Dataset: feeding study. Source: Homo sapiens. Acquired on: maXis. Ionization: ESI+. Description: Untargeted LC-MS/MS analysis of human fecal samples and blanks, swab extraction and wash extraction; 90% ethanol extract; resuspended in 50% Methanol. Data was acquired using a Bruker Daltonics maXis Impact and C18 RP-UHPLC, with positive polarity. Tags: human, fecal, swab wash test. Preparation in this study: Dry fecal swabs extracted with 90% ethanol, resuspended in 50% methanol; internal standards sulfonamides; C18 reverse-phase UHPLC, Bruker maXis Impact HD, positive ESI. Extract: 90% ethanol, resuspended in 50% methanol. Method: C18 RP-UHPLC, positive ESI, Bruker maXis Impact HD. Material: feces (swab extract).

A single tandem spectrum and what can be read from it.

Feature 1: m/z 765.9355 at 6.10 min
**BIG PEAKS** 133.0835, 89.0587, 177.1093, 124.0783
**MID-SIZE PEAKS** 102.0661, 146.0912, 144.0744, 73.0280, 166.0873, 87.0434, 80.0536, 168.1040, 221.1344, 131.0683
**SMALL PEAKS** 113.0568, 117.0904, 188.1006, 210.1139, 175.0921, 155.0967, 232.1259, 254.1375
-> Fragments with one fitting formula: 89.0587 C4H9O2+, 87.0434 C4H7O2+, 73.0280 C3H5O2+. Possible markers: 89.0587 (polyethylene glycol unit).
